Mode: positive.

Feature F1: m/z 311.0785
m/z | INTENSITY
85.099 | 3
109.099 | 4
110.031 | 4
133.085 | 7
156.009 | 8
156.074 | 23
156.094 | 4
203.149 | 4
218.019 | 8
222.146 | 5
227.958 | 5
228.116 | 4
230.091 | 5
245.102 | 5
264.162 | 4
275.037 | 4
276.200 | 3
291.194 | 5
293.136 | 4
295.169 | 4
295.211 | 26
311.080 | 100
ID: Best ion formula, uncertain: C12H15N4O4S+. RT 3.5 min.

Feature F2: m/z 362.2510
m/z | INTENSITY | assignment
109.099 | 9 | 
121.094 | 5 | 
195.138 | 5 | C12H19O2+ (C6H17NO4 lost)
215.178 | 4 | C16H23+ (C2H13NO6 lost)
233.188 | 9 | C16H25O+ (C2H11NO5 lost)
243.157 | 9 | C13H23O4+ (C5H13NO2 lost)
251.198 | 29 | C16H27O2+ (C2H9NO4 lost)
280.233 | 6 | 
308.219 | 22 | 
309.220 | 4 | 
326.229 | 100 | C18H32NO4+ (2 H2O lost)
327.232 | 21 | 
344.239 | 21 | C18H34NO5+ (H2O lost)
362.254 | 36 | C18H36NO6+ (precursor)
ID: Ion C18H36NO6+, likely [M+H]+ of C18H35NO6; structure open. Likely class: Carboxylic acids and derivatives. A better scan would help confirm this. Confidence 0.92. RT 3.3 min.
Chance of each structure for C18H35NO6 [M+H]+: O=C(O)CNC(=O)CCCCCCCC(O)C(O)CCCCCCO (in silico) (17%) | something else (83%)

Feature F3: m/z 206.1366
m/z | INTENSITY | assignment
76.074 | 14 | C3H10NO+ (C6H10O3 lost)
102.052 | 5 | 
188.127 | 20 | C9H18NO3+ (H2O lost)
206.139 | 100 | C9H20NO4+ (precursor)
ID: Likely Dexpanthenol, CC(C)(CO)C(O)C(=O)NCCCO (C9H19NO4, [M+H]+). Likely class: Fatty Acyls. Confidence 0.82. RT 2.9 min.
Chance of each structure for C9H19NO4 [M+H]+: Dexpanthenol, CC(C)(CO)C(O)C(=O)NCCCO (82%) | something else (18%)

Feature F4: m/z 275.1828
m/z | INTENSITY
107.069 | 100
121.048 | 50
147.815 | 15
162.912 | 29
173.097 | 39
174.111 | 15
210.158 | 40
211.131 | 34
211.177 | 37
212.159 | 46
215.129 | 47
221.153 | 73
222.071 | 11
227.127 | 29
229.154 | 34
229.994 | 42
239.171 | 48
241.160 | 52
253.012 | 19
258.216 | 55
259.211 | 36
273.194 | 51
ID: Precursor loses 3 H2O to 221.153. By mass alone: 107.069 C4H11O3+. RT 3.8 min.

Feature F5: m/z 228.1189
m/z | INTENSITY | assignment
109.062 | 9 | C5H10NaO+ (C4H9NO3 lost)
164.079 | 10 | 
173.006 | 13 | 
204.974 | 8 | 
210.086 | 10 | 
228.119 | 100 | C9H19NNaO4+ (precursor)
ID: Ion C9H19NNaO4+, likely [M+Na]+ of C9H19NO4; structure open. This ion alone may not settle the call. Confidence 0.84. RT 2.9 min.

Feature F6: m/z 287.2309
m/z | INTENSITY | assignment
164.025 | 7 | 
174.098 | 8 | 
175.978 | 6 | 
183.932 | 6 | 
184.168 | 100 | C11H22NO+ (C4H9NO2 lost)
185.053 | 7 | 
185.172 | 17 | 
219.133 | 8 | 
222.087 | 14 | 
223.133 | 6 | 
226.097 | 6 | 
247.136 | 9 | 
269.113 | 14 | 
ID: Best ion formula, uncertain: C15H31N2O3+. Likely class: Carboxylic acids and derivatives. A better scan would help confirm this. Confidence 0.74. RT 3.3 min.
Chance of each structure for C15H30N2O3 [M+H]+: carboxymethyl-dimethyl-[3-(octanoylamino)propyl]azanium, CCCCCCCC(=O)NCCC[N+](C)(C)CC(=O)[O-] (29%) | something else (71%)

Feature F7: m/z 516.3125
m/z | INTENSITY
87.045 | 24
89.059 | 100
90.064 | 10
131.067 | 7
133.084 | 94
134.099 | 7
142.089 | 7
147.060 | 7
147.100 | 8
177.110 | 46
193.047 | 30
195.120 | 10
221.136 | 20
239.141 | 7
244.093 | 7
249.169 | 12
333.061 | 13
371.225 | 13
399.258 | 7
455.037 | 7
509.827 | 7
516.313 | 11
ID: By mass alone: 89.059 C4H9O2+, 87.045 C4H7O2+. Often a marker: 89.059 (polyethylene glycol unit); isomers are possible. RT 3.5 min.

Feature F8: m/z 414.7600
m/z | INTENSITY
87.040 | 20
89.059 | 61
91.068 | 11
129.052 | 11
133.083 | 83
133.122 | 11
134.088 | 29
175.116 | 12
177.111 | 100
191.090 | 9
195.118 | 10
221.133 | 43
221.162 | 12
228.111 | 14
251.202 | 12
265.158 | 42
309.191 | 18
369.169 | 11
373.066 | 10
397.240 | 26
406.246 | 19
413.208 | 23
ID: By mass alone: 133.122 C7H17O2+, 89.059 C4H9O2+. Often a marker: 89.059 (polyethylene glycol unit); isomers are possible. RT 3.2 min.

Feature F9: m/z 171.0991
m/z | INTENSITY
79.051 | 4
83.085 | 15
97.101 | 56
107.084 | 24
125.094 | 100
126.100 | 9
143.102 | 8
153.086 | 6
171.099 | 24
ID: Precursor loses CH2O2 to 125.094, CH2O2 + H2O to 107.084. By mass alone: 97.101 C7H13+, 83.085 C6H11+. Tentative formulas, best first: C7H16NaO3+ (score 0.14, explains 79%). RT 3.1 min.

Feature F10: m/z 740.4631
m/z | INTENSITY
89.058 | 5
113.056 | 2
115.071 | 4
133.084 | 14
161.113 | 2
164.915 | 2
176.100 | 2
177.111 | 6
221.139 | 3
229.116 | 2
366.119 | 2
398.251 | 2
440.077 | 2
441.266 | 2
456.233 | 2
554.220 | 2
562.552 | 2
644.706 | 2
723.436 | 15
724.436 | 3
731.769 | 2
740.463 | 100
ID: Best ion formula, uncertain: C32H70NO17+. A better scan would help confirm this. RT 3.1 min.

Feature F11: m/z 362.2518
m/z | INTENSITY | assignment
90.024 | 14 | 
95.084 | 28 | C7H11+
111.041 | 14 | 
111.079 | 15 | C7H11O+
135.118 | 15 | C10H15+
140.073 | 18 | 
149.129 | 23 | 
155.068 | 58 | 
173.079 | 58 | C8H13O4+ (C10H23NO2 lost)
217.105 | 47 | C10H17O5+ (C8H19NO lost)
235.117 | 29 | C10H19O6+ (C8H17N lost)
242.214 | 15 | 
243.160 | 20 | C13H23O4+ (C5H13NO2 lost)
251.196 | 26 | 
269.211 | 17 | C16H29O3+ (C2H7NO3 lost)
308.220 | 42 | C18H30NO3+ (3 H2O lost)
311.195 | 16 | 
326.235 | 100 | C18H32NO4+ (2 H2O lost)
327.232 | 16 | 
344.245 | 18 | C18H34NO5+ (H2O lost)
345.155 | 45 | 
362.249 | 28 | C18H36NO6+ (precursor)
ID: Ion C18H36NO6+, likely [M+H]+ of C18H35NO6; structure open. Likely class: Carboxylic acids and derivatives. A better scan would help confirm this. Confidence 0.90. RT 3.3 min.
Chance of each structure for C18H35NO6 [M+H]+: O=C(O)CNC(=O)CCCCCCCC(O)C(O)CCCCCCO (in silico) (17%) | something else (83%)

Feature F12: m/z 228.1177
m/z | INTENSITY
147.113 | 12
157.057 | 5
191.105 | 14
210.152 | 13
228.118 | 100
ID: The ion is C9H19NNaO4+. This ion alone may not settle the call. RT 3.8 min.

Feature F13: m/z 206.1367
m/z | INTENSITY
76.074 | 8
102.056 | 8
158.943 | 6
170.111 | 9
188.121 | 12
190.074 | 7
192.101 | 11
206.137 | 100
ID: Best ion formula, uncertain: C9H20NO4+. A better scan would help confirm this. RT 3.7 min.

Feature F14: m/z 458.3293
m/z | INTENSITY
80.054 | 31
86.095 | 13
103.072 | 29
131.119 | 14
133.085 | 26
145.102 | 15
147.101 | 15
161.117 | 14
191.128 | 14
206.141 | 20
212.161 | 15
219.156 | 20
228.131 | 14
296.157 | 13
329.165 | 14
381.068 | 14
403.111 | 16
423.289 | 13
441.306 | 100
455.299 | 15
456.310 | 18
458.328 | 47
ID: Precursor loses NH3 to 441.306, H2O + NH3 to 423.289. By mass alone: 86.095 C5H12N+. RT 3.6 min.

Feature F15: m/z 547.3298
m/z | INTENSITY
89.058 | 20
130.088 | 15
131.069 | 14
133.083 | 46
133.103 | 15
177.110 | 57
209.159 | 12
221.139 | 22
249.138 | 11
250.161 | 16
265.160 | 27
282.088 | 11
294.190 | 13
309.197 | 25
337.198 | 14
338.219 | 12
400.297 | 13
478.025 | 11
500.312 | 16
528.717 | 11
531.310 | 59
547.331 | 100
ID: Best ion formula, uncertain: C24H51O13+. A better scan would help confirm this. Some main peaks are unassigned, so the spectrum may be mixed. RT 2.9 min.

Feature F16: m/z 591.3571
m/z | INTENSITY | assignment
89.059 | 15 | C4H9O2+ (piece *CCOCCO)
131.069 | 3 | C6H11O3+
133.085 | 31 | C6H13O3+ (piece *CCOCCOCCO)
134.088 | 4 | 
177.110 | 21 | C8H17O4+ (piece *CCOCCOCCOCCO)
178.112 | 4 | 
219.121 | 3 | C10H19O5+
221.140 | 13 | C10H21O5+ (piece *CCOCCOCCOCCOCCO)
222.147 | 2 | 
229.124 | 2 | C15H17O2+
235.109 | 2 | 
265.161 | 5 | C19H21O+
266.165 | 4 | 
284.181 | 2 | 
353.211 | 3 | 
397.238 | 4 | C18H37O9+ (piece *CCOCCOCCOCCOCCOCCOCCOCCOCCO)
459.275 | 5 | C20H43O11+ (piece *OCCOCCOCCOCCOCCOCCOCCOCCOCCOCCO)
503.303 | 4 | C22H47O12+ (piece *OCCOCCOCCOCCOCCOCCOCCOCCOCCOCCOCCO)
547.348 | 3 | 
548.325 | 3 | 
575.291 | 3 | 
591.357 | 100 | C26H55O14+ (precursor)
ID: Likely HO-PEG13-OH, OCCOCCOCCOCCOCCOCCOCCOCCOCCOCCOCCOCCOCCO (C26H54O14, [M+H]+). Likely class: Organooxygen compounds. Confidence 0.75. RT 2.9 min.
Chance of each structure for C26H54O14 [M+H]+: HO-PEG13-OH, OCCOCCOCCOCCOCCOCCOCCOCCOCCOCCOCCOCCOCCO (75%) | something else (25%)

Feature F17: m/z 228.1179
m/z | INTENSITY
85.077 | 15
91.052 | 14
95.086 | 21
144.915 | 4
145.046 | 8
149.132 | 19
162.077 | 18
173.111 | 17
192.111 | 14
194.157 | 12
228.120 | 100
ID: Best ion formula, uncertain: C9H19NNaO4+. This ion alone may not settle the call. RT 3.8 min.

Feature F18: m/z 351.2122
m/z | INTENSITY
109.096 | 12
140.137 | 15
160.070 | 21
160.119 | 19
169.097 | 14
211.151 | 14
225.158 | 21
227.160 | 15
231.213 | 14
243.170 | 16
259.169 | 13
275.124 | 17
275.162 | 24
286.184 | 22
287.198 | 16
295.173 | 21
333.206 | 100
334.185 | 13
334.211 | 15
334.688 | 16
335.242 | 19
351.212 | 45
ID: The ion is C20H31O5+. A better scan would help confirm this. Some main peaks are unassigned, so the spectrum may be mixed. RT 3.8 min.

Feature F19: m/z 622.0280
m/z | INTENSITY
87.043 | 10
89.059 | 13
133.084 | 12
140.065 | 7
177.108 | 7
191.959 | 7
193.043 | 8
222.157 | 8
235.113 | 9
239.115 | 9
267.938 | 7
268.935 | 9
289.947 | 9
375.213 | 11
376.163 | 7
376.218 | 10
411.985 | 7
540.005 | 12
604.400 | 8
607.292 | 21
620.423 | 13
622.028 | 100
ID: By mass alone: 89.059 C4H9O2+, 87.043 C4H7O2+. Often a marker: 89.059 (polyethylene glycol unit); isomers are possible. RT 3.6 min.

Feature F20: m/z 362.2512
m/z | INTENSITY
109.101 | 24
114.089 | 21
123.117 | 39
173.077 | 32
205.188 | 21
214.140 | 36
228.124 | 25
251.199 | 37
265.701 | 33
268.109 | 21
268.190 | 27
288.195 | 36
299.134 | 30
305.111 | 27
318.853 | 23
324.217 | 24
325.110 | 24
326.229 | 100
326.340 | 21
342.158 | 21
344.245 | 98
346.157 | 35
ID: The ion is C18H36NO6+. A better scan would help confirm this. RT 3.4 min.

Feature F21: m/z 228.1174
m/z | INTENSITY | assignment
83.009 | 14 | C2H4NaO2+ (C7H15NO2 lost)
100.112 | 15 | C6H14N+ (C3H5NaO4 lost)
157.061 | 16 | 
163.104 | 14 | 
183.153 | 11 | 
186.955 | 12 | 
211.120 | 3 | 
228.118 | 100 | C9H19NNaO4+ (precursor)
ID: Best ion formula, uncertain: C9H19NNaO4+. This ion alone may not settle the call. Confidence 0.68. RT 3.8 min.

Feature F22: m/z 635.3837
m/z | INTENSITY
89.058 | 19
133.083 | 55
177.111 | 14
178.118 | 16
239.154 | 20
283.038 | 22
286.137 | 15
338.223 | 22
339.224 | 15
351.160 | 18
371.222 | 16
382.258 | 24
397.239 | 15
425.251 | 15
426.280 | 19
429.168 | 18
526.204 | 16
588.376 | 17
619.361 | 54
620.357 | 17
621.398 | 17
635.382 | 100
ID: Best ion formula, uncertain: C28H59O15+. A better scan would help confirm this. Some main peaks are unassigned, so the spectrum may be mixed. RT 3.0 min.

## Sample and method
Organism or sample type: Homo sapiens
Instrument: maXis
Preparation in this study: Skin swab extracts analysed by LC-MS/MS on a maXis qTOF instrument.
Run details: material: skin swab extract
Title: skin swabs
Tags: skin swabs, lesions
